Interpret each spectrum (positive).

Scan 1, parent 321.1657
strong (>30%): 70.0655 [C4H8N+] 84.0810 [C5H10N+] 86.0966 [C5H12N+] 175.1192 187.1443 [C9H19N2O2+] 267.1339 [C13H19N2O4+]
medium (5-30%): 60.0561 72.0811 [C4H10N+] 74.0604 [C3H8NO+] 84.0446 [C4H6NO+] 96.0444 [C5H6NO+] 101.0710 [C4H9N2O+] 110.0714 112.0870 116.0707 [C5H10NO2+] 120.0809 122.0601 [C7H8NO+] 124.0759 [C7H10NO+] 129.1023 130.0866 [C6H12NO2+] 145.0973 [C6H13N2O2+] 150.0580 158.0807 [C7H12NO3+] 161.0284 164.1072 [C10H14NO+] 189.1236 [C8H17N2O3+] 199.1080 [C9H15N2O3+] 200.1279 [C10H18NO3+] 215.1389 [C10H19N2O3+] 221.1288 [C12H17N2O2+] 227.0498 239.1395 [C12H19N2O3+] 268.1372 285.1442 [C13H21N2O5+] 303.1552 [C13H23N2O6+] 305.1601
Result: C13H25N2O7+; most likely C13H24N2O7 as [M+H]+. No structure assigned. A better scan would help confirm this. RT 0.5 min.

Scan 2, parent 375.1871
strong (>30%): 72.0811 [C4H10N+] 84.0810 [C5H10N+] 86.0966 [C5H12N+] 147.0765 [C5H11N2O3+]
medium (5-30%): 70.0655 [C4H8N+] 84.0446 [C4H6NO+] 88.0395 [C3H6NO2+] 101.0711 [C4H9N2O+] 102.0551 [C4H8NO2+] 110.0713 [C5H8N3+] 118.0865 [C5H12NO2+] 129.0659 [C5H9N2O2+] 129.1023 130.0500 [C5H8NO3+] 130.0863 [C6H12NO2+] 133.0608 [C4H9N2O3+] 134.0448 [C4H8NO4+] 143.1179 [C7H15N2O+] 147.1128 [C6H15N2O2+] 148.0608 [C5H10NO4+] 157.1339 [C8H17N2O+] 183.1129 [C9H15N2O2+] 196.1445 [C10H18N3O+] 197.1287 [C10H17N2O2+] 200.1396 [C9H18N3O2+] 201.1234 [C9H17N2O3+] 215.1393 [C10H19N2O3+] 228.1346 [C10H18N3O3+] 229.1180 [C10H17N2O4+] 243.1337 [C11H19N2O4+] 245.0766 [C9H13N2O6+] 262.1512
weak (<5%): 87.0555 [C3H7N2O+] 87.0997 116.0707 [C5H10NO2+] 263.0863 [C9H15N2O7+]
Result: [M+H]+ of C15H26N4O7; a weak lead is Leu-Asp-Gln, CC(C)CC(N)C(=O)NC(CC(=O)O)C(=O)NC(CCC(N)=O)C(=O)O or something close to it. Likely class: Polypeptides. RT 0.5 min.
Structure candidates for C15H26N4O7 [M+H]+, most likely first: Leu-Asp-Gln, CC(C)CC(N)C(=O)NC(CC(=O)O)C(=O)NC(CCC(N)=O)C(=O)O, p=16% | none of these, p=84%

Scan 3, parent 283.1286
strong (>30%): 74.0604 [C3H8NO+] 152.0569 182.0813 [C9H12NO3+]
medium (5-30%): 56.0500 [C3H6N+] 70.0655 [C4H8N+] 72.0811 [C4H10N+] 84.0446 [C4H6NO+] 84.0810 [C5H10N+] 86.0966 [C5H12N+] 116.0707 [C5H10NO2+] 120.0809 129.1023 130.0864 [C6H12NO2+] 136.0758 [C8H10NO+] 137.0459 141.1023 [C7H13N2O+] 165.0548 [C9H9O3+] 169.0972 [C8H13N2O2+] 237.1234 [C12H17N2O3+] 265.1207 283.1305 [C13H19N2O5+ (precursor)]
weak (<5%): 58.0657 60.0449 75.0637 88.0395 89.0599 [C4H9O2+] 101.0711 110.0714 112.0871 121.0842 123.0441 137.0791 147.1132 166.0726 183.0862 251.0782
Result: Likely Thr-Tyr, CC(O)C(N)C(=O)NC(Cc1ccc(O)cc1)C(=O)O or a close isomer (C13H18N2O5, [M+H]+). Likely class: Carboxylic acids and derivatives. RT 0.5 min.
Structure candidates for C13H18N2O5 [M+H]+, most likely first: Thr-Tyr, CC(O)C(N)C(=O)NC(Cc1ccc(O)cc1)C(=O)O, p=73% | none of these, p=27%

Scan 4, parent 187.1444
strong (>30%): 84.0810 [C5H10N+] 86.0966 [C5H12N+] 142.1228 [C8H16NO+]
medium (5-30%): 69.0703 [C5H9+] 70.0655 [C4H8N+] 84.0446 [C4H6NO+] 86.0603 [C4H8NO+] 87.0999 129.1023 130.0864 [C6H12NO2+] 142.0866 [C7H12NO2+] 147.1129 [C6H15N2O2+]
weak (<5%): 60.0449 72.0812 74.0604 98.0602 100.0758 126.0551 128.0706 140.0706 170.0814
Result: Best ion formula, uncertain: C9H19N2O2+. May be an in-source fragment. RT 0.5 min.

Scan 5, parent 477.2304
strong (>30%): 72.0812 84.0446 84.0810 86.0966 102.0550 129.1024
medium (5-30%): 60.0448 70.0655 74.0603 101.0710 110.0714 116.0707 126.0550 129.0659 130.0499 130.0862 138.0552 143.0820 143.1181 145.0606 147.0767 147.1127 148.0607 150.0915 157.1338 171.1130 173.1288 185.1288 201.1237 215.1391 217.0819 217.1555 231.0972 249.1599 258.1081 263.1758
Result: Fragments with one fitting formula: 147.1127 C6H15N2O2+, 145.0606 C5H9N2O3+, 130.0499 C5H8NO3+, 129.0659 C5H9N2O2+, 116.0707 C5H10NO2+, 102.0550 C4H8NO2+, 101.0710 C4H9N2O+, 86.0966 C5H12N+, 84.0810 C5H10N+, 84.0446 C4H6NO+, 74.0603 C3H8NO+, 72.0812 C4H10N+, 70.0655 C4H8N+, 60.0448 C2H6NO+. RT 0.5 min.

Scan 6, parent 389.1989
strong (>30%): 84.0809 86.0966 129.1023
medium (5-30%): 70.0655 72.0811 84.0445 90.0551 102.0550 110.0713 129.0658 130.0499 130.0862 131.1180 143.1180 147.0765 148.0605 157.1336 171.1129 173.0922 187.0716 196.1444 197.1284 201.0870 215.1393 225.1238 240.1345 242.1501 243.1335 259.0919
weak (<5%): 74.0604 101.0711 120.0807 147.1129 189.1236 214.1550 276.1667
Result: Fragments with one fitting formula: 147.0765 C5H11N2O3+, 130.0499 C5H8NO3+, 129.0658 C5H9N2O2+, 102.0550 C4H8NO2+, 90.0551 C3H8NO2+, 86.0966 C5H12N+, 84.0809 C5H10N+, 84.0445 C4H6NO+, 72.0811 C4H10N+, 70.0655 C4H8N+. RT 0.5 min.

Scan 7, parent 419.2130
strong (>30%): 72.0811 [C4H10N+] 84.0810 [C5H10N+] 86.0966 [C5H12N+]
medium (5-30%): 70.0655 [C4H8N+] 74.0603 [C3H8NO+] 84.0446 [C4H6NO+] 87.0998 101.0711 [C4H9N2O+] 102.0551 [C4H8NO2+] 110.0714 [C5H8N3+] 129.1023 130.0499 [C5H8NO3+] 130.0865 [C6H12NO2+] 133.0609 [C4H9N2O3+] 143.1179 [C7H15N2O+] 147.0766 [C5H11N2O3+] 147.1131 [C6H15N2O2+] 155.0813 [C7H11N2O2+] 157.1339 [C8H17N2O+] 159.0767 [C6H11N2O3+] 173.0923 [C7H13N2O3+] 173.1283 [C8H17N2O2+] 183.1128 [C9H15N2O2+] 187.1441 [C9H19N2O2+] 189.1232 [C8H17N2O3+] 191.1028 [C7H15N2O4+] 201.0871 [C8H13N2O4+] 201.1232 [C9H17N2O3+] 203.1029 [C8H15N2O4+] 209.1408 [C10H17N4O+] 215.1393 [C10H19N2O3+] 217.0822 [C8H13N2O5+] 229.1187 [C10H17N2O4+] 231.0974 [C9H15N2O5+] 246.1453 [C10H20N3O4+] 268.1655 [C13H22N3O3+]
Result: C17H31N4O8+; most likely C17H30N4O8 as [M+H]+. No structure assigned. A better scan would help confirm this. RT 0.5 min.

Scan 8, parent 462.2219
strong (>30%): 72.0811 [C4H10N+] 84.0809 [C5H10N+] 86.0966 [C5H12N+] 129.1023 187.1442 [C9H19N2O2+]
medium (5-30%): 60.0449 [C2H6NO+] 70.0655 [C4H8N+] 74.0603 [C3H8NO+] 84.0446 [C4H6NO+] 87.0556 [C3H7N2O+] 101.0710 [C4H9N2O+] 102.0550 [C4H8NO2+] 110.0715 [C5H8N3+] 116.0706 [C5H10NO2+] 120.0809 130.0500 [C5H8NO3+] 130.0863 [C6H12NO2+] 133.0607 [C4H9N2O3+] 136.0620 [C5H6N5+] 143.1179 [C7H15N2O+] 147.0764 [C5H11N2O3+] 147.1127 [C6H15N2O2+] 157.1335 [C8H17N2O+] 159.0768 [C6H11N2O3+] 173.0556 [C6H9N2O4+] 173.1288 [C8H17N2O2+] 187.1085 [C8H15N2O3+] 200.1392 [C9H18N3O2+] 201.1234 [C9H17N2O3+] 215.1392 [C10H19N2O3+] 216.0990 [C8H14N3O4+] 217.0819 [C8H13N2O5+] 229.1185 [C10H17N2O4+] 230.0774 [C8H12N3O5+] 244.0921 [C9H14N3O5+] 248.0878 [C8H14N3O6+]
Result: C18H32N5O9+; most likely C18H31N5O9 as [M+H]+. No structure assigned. RT 0.5 min.

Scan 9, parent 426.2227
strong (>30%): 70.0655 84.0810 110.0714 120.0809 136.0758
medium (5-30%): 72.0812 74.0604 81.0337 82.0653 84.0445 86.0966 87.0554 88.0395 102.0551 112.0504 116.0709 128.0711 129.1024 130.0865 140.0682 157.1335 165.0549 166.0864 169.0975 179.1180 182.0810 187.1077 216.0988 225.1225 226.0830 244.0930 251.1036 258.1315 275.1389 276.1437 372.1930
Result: Neutral losses: 3 H2O to 372.1930. Fragments with one fitting formula: 128.0711 C6H10NO2+, 116.0709 C5H10NO2+, 102.0551 C4H8NO2+, 88.0395 C3H6NO2+, 87.0554 C3H7N2O+, 86.0966 C5H12N+, 84.0810 C5H10N+, 84.0445 C4H6NO+, 82.0653 C5H8N+, 74.0604 C3H8NO+, 72.0812 C4H10N+, 70.0655 C4H8N+. Tentative formulas, best first: C20H32N3O7+ 0.14. RT 0.5 min.

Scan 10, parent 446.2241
strong (>30%): 72.0811 [C4H10N+] 84.0810 [C5H10N+] 86.0966 [C5H12N+] 129.1023
medium (5-30%): 70.0655 [C4H8N+] 74.0603 [C3H8NO+] 81.0338 [C5H5O+] 84.0446 [C4H6NO+] 101.0710 [C4H9N2O+] 102.0551 [C4H8NO2+] 112.0507 [C4H6N3O+] 116.0707 [C5H10NO2+] 129.0659 [C5H9N2O2+] 130.0499 [C5H8NO3+] 130.0864 [C6H12NO2+] 133.0609 [C4H9N2O3+] 136.0620 [C5H6N5+] 147.0765 [C5H11N2O3+] 147.1128 [C6H15N2O2+] 152.0569 [C5H6N5O+] 157.1340 [C8H17N2O+] 173.1286 [C8H17N2O2+] 183.1127 [C9H15N2O2+] 185.1652 [C10H21N2O+] 186.0874 [C7H12N3O3+] 187.0718 [C7H11N2O4+] 187.1077 [C8H15N2O3+] 200.1031 [C8H14N3O3+] 201.0869 [C8H13N2O4+] 201.1232 [C9H17N2O3+] 215.1389 [C10H19N2O3+] 217.0823 [C8H13N2O5+] 228.1344 [C10H18N3O3+] 229.1187 [C10H17N2O4+] 231.0983 [C9H15N2O5+] 234.1087 [C8H16N3O5+]
Result: C18H32N5O8+; most likely C18H31N5O8 as [M+H]+. No structure assigned. A better scan would help confirm this. RT 0.5 min.

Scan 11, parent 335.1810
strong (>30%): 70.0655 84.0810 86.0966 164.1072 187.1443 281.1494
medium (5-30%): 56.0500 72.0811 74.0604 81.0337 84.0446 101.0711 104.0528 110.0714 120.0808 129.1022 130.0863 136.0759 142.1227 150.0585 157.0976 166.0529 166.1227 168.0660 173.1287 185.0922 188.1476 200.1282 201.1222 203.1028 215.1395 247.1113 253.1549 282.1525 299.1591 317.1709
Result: Neutral losses: H2O to 317.1709, 2 H2O to 299.1591, 3 H2O to 281.1494, C6H10O5 to 173.1287. Tentative formulas, best first: C14H27N2O7+ 0.85. The first would be C14H26N2O7 as [M+H]+. If C14H27N2O7+: fragments: 317.1709 C14H25N2O6+, 299.1591 C14H23N2O5+, 281.1494 C14H21N2O4+, 253.1549 C13H21N2O3+, 215.1395 C10H19N2O3+, 203.1028 C8H15N2O4+, 200.1282 C10H18NO3+, 187.1443 C9H19N2O2+, 185.0922 C8H13N2O3+, 173.1287 C8H17N2O2+, 168.0660 C8H10NO3+, 166.1227 C10H16NO+, 164.1072 C10H14NO+, 157.0976 C7H13N2O2+, 142.1227 C8H16NO+, 136.0759 C8H10NO+, 130.0863 C6H12NO2+, 101.0711 C4H9N2O+, 86.0966 C5H12N+, 84.0810 C5H10N+, 84.0446 C4H6NO+, 81.0337 C5H5O+, 74.0604 C3H8NO+, 72.0811 C4H10N+, 70.0655 C4H8N+, 56.0500 C3H6N+. RT 0.6 min.

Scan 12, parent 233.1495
strong (>30%): 74.0603 [C3H8NO+] 132.1020 [C6H14NO2+]
medium (5-30%): 56.0500 [C3H6N+] 70.0655 [C4H8N+] 72.0811 [C4H10N+] 84.0809 [C5H10N+] 86.0966 [C5H12N+] 101.0710 [C4H9N2O+] 112.0870 134.0812 [C5H12NO3+] 187.1441 [C9H19N2O2+] 215.1392 [C10H19N2O3+] 233.1496 [C10H21N2O4+ (precursor)]
weak (<5%): 58.0656 [C3H8N+] 75.0636 84.0445 116.0707 120.0808 127.0948 129.1023 133.1055 137.0598 142.1226 143.1178 169.1334 188.1475
Result: C10H21N2O4+; most likely C10H20N2O4 as [M+H]+. No structure assigned. Likely class: Carboxylic acids and derivatives. RT 0.6 min.
Structure candidates for C10H20N2O4 [M+H]+, most likely first: Threonylleucine, CC(C)CC(NC(=O)C(N)C(C)O)C(=O)O, p=30% | Thr-Ile, CCC(C)C(NC(=O)C(N)C(C)O)C(=O)O, p=10% | none of these, p=60%

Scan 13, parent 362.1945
strong (>30%): 86.0966 [C5H12N+] 187.1442 [C9H19N2O2+] 215.1393 [C10H19N2O3+]
medium (5-30%): 70.0655 [C4H8N+] 72.0811 [C4H10N+] 74.0603 [C3H8NO+] 84.0445 [C4H6NO+] 84.0809 [C5H10N+] 86.0351 87.0998 101.0710 [C4H9N2O+] 102.0550 [C4H8NO2+] 110.0713 [C5H8N3+] 120.0656 129.1022 143.1176 [C7H15N2O+] 148.0606 [C5H10NO4+] 188.1474 197.1286 [C10H17N2O2+] 201.1234 [C9H17N2O3+] 231.0974 [C9H15N2O5+] 243.1334 [C11H19N2O4+] 278.1131 [C13H16N3O4+]
weak (<5%): 56.0500 [C3H6N+] 120.0798 130.0500 130.0863 [C6H12NO2+] 131.1179 [C6H15N2O+] 142.1226 157.1336 [C8H17N2O+] 173.1283 196.1445 [C10H18N3O+] 216.1429 225.1230 242.1498 [C11H20N3O3+] 326.1707 [C15H24N3O5+]
Result: [M+H]+ of C15H27N3O7; a weak lead is Leu-Thr-Glu, CC(C)CC(N)C(=O)NC(C(=O)NC(CCC(=O)O)C(=O)O)C(C)O or something close to it. Likely class: Polypeptides. RT 0.6 min.
Structure candidates for C15H27N3O7 [M+H]+, most likely first: Leu-Glu-Thr, CC(C)CC(N)C(=O)NC(CCC(=O)O)C(=O)NC(C(=O)O)C(C)O, p=9% | Ile-Glu-Thr, CCC(C)C(N)C(=O)NC(CCC(=O)O)C(=O)NC(C(=O)O)C(C)O, p=5% | Leu-Thr-Glu, CC(C)CC(N)C(=O)NC(C(=O)NC(CCC(=O)O)C(=O)O)C(C)O, p=4% | none of these, p=82%

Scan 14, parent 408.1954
strong (>30%): 70.0655 [C4H8N+] 72.0812 [C4H10N+] 84.0446 [C4H6NO+] 84.0810 [C5H10N+] 86.0966 [C5H12N+] 96.0445 [C5H6NO+] 120.0809 129.1023 136.0759 [C8H10NO+] 144.0656 [C6H10NO3+] 150.0585 166.0863 [C9H12NO2+] 324.1551 [C15H22N3O5+]
medium (5-30%): 56.0500 [C3H6N+] 60.0449 [C2H6NO+] 74.0604 [C3H8NO+] 102.0551 [C4H8NO2+] 104.0529 110.0712 [C5H8N3+] 116.0704 [C5H10NO2+] 126.0550 [C6H8NO2+] 130.0501 [C5H8NO3+] 130.0864 [C6H12NO2+] 132.1019 [C6H14NO2+] 133.0608 [C4H9N2O3+] 147.0766 [C5H11N2O3+] 159.0767 [C6H11N2O3+] 173.1281 [C8H17N2O2+] 187.1079 [C8H15N2O3+] 212.0918 [C10H14NO4+] 219.1341 [C9H19N2O4+] 229.1178 [C10H17N2O4+] 249.1602 [C14H21N2O2+] 307.1279 [C15H19N2O5+] 354.1660 [C16H24N3O6+] 372.1780 [C16H26N3O7+]
Result: Best ion formula, uncertain: C16H30N3O9+. RT 0.6 min.

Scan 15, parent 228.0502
strong (>30%): 86.0966 139.0391 [C7H7O3+] 154.0500 [C7H8NO3+] 182.0449 [C8H8NO4+] 228.0505 [C9H10NO6+ (precursor)]
medium (5-30%): 68.0499 [C4H6N+] 69.0703 70.0655 72.0811 74.0240 [C2H4NO2+] 84.0446 [C4H6NO+] 84.0810 96.0445 [C5H6NO+] 110.0238 [C5H4NO2+] 110.0601 [C6H8NO+] 110.0714 111.0441 [C6H7O2+] 113.1075 114.0551 [C5H8NO2+] 124.0395 [C6H6NO2+] 129.1023 138.0551 [C7H8NO2+] 140.0427 141.1023 156.0655 [C7H10NO3+] 166.0864 168.0294 [C7H6NO4+] 183.1129 186.0398 [C7H8NO5+] 187.1079 200.0555 [C8H10NO5+] 212.0918
weak (<5%): 116.0707 126.0550 [C6H8NO2+] 142.0499 [C6H8NO3+] 155.1181
Result: C9H10NO6+; most likely C9H9NO6 as [M+H]+. No structure assigned. RT 0.6 min.

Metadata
Sample origin: Mus musculus
Instrument: QExactive
Run details: material: feces; time: 2 weeks; strain: DBA/2J
Study: Mouse Paroxetine administration
